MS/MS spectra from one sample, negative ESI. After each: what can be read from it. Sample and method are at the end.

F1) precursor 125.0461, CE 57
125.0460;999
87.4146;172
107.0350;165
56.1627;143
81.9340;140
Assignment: Composition C4H5N4O-; not identified further. A better scan would help confirm this. RT 86 s.

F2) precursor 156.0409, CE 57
96.0081;999 C4H2NO2- loss of CH4N2O
104.9401;254
Assignment: Ion C5H6N3O3-, likely [M-H]- of C5H7N3O3; structure open. (p = 0.82) The spectrum may be mixed. RT 86 s.

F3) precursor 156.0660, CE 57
156.0659;999 C7H10NO3- (precursor)
96.0082;32 C4H2NO2- loss of C3H8O
96.0224;6
Assignment: Ion C7H10NO3-, likely [M-H]- of C7H11NO3; structure open. A better scan would help confirm this. (p = 0.81). RT 86 s.

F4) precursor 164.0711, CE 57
147.0443;999 C9H7O2- loss of NH3
164.0715;548 C9H10NO2- (precursor)
72.0083;361 C2H2NO2- loss of C7H8
102.2316;146
63.2115;134
106.2938;132
127.1962;126
Assignment: Phenylalanine, NC(Cc1ccccc1)C(=O)O; C9H11NO2, [M-H]-. No standard was run. Class: Carboxylic acids and derivatives. (p = 0.97). RT 86 s.
Possible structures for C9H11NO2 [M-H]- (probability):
- 0.97 Phenylalanine, NC(Cc1ccccc1)C(=O)O
- 0.03 not listed

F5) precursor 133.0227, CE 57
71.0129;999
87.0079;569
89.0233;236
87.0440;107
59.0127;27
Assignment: Unknown. The spectrum may be mixed. RT 87 s.

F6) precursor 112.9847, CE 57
68.9949;999 CF3- loss of CO2
112.9849;30 C2F3O2- (precursor)
Assignment: [M-H]- of C2HF3O2, probably Trifluoroacetic acid, O=C(O)C(F)(F)F. Class: Carboxylic acids and derivatives. A better scan would help confirm this. (p = 0.77). RT 87 s.
Possible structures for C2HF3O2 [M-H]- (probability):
- 0.77 Trifluoroacetic acid, O=C(O)C(F)(F)F
- 0.23 not listed

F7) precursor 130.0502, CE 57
88.0395;999 C3H6NO2- loss of C2H2O
72.5192;42
Assignment: Ion C5H8NO3-, likely [M-H]- of C5H9NO3; structure open. A better scan would help confirm this. (p = 0.79). RT 87 s.
Possible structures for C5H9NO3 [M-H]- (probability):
- 0.37 N-acetylalanine, CC(=O)NC(C)C(=O)O
- 0.21 2-(1-hydroxyethenylamino)propanoic acid, C=C(O)NC(C)C(=O)O
- 0.08 N-Acetyl-beta-alanine, CC(=O)NCCC(=O)O
- 0.34 not listed

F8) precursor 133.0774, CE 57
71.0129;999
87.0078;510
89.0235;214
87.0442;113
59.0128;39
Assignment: Not annotated. The spectrum may be mixed. RT 87 s.

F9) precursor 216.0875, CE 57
216.0874;999 C9H14NO5- (precursor)
130.0500;430 C5H8NO3- loss of C4H6O2
99.9250;421
112.0402;135 C5H6NO2- loss of C4H8O3
88.0394;115 C3H6NO2- loss of C6H8O3
170.0457;99 C7H8NO4- loss of C2H6O
115.9199;88
154.0873;60 C8H12NO2- loss of CH2O3
71.0130;59 C3H3O2- loss of C6H11NO3
198.0407;53
94.0293;46 C5H4NO- loss of C4H10O4
Assignment: Tentative composition C9H14NO5-. (p = 0.82). RT 87 s.

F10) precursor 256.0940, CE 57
210.0875;999 C9H12N3O3- loss of CH2O2
219.8470;332
60.0304;176
88.9314;176
Assignment: Tentative composition C10H14N3O5-. (p = 0.54). RT 88 s.

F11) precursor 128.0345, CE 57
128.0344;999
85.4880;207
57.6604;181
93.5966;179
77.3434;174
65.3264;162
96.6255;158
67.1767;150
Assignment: Composition C5H6NO3-; not identified further. A better scan would help confirm this. Some main peaks are unassigned, so the spectrum may be mixed. RT 89 s.

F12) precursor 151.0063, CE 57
80.9643;999 HO3S- loss of C4H6O
151.0065;51 C4H7O4S- (precursor)
79.9563;37
131.9036;22
138.8660;21
Assignment: Ion C4H7O4S-, likely [M-H]- of C4H8O4S; structure open. (p = 0.89). RT 89 s.
Possible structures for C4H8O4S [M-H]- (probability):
- 0.10 3-oxobutane-1-sulfonic acid, CC(=O)CCS(=O)(=O)O
- 0.07 C=C(CO)CS(=O)(=O)O (in silico)
- 0.03 1-hydroxybut-2-ene-2-sulfonic acid, CC=C(CO)S(=O)(=O)O (in silico)
- 0.80 not listed

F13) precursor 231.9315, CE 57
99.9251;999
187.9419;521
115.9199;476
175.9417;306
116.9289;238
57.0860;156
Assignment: Reads as inorganic or metal-containing ion. (p = 0.80). RT 89 s.

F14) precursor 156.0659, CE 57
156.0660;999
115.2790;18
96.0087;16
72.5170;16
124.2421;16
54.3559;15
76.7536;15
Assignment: Composition C7H10NO3-; not identified further. A better scan would help confirm this. RT 90 s.

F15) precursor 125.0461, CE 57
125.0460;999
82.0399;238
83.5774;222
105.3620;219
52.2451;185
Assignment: Composition C4H5N4O-; not identified further. A better scan would help confirm this. RT 90 s.

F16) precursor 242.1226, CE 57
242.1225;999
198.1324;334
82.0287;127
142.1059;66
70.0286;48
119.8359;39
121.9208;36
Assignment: Composition C11H17N2O4-; not identified further. The selected precursor is its M+1 isotope peak. RT 91 s.

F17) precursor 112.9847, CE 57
68.9948;999 CF3- loss of CO2
112.9849;44 C2F3O2- (precursor)
Assignment: [M-H]- of C2HF3O2, probably Trifluoroacetic acid, O=C(O)C(F)(F)F. Class: Carboxylic acids and derivatives. A better scan would help confirm this. (p = 0.77). RT 91 s.
Possible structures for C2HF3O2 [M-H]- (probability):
- 0.77 Trifluoroacetic acid, O=C(O)C(F)(F)F
- 0.23 not listed

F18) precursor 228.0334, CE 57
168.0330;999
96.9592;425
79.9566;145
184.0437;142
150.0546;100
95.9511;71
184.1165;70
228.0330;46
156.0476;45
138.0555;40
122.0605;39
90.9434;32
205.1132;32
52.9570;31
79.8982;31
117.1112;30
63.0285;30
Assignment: Composition C9H10NO4S-; not identified further. A better scan would help confirm this. The spectrum may be mixed. RT 91 s.

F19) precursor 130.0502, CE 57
88.0396;999 C3H6NO2- loss of C2H2O
50.2848;155
75.9610;153
84.8503;140
66.7637;138
Assignment: Ion C5H8NO3-, likely [M-H]- of C5H9NO3; structure open. A better scan would help confirm this. (p = 0.82) The spectrum may be mixed. RT 92 s.
Possible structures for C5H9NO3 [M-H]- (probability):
- 0.37 N-acetylalanine, CC(=O)NC(C)C(=O)O
- 0.13 2-(1-hydroxyethenylamino)propanoic acid, C=C(O)NC(C)C(=O)O
- 0.09 N-Acetyl-beta-alanine, CC(=O)NCCC(=O)O
- 0.41 not listed

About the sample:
Acquired on: Thermo Q Exactive HF hybrid Orbitrap
Dose: 20 µM
Material: bacterial growth medium
Treatment: Tolazamide
Run type: medium control
Medium: Brain Heart Infusion
Sample metadata: sample source: bacterial growth media
Dataset: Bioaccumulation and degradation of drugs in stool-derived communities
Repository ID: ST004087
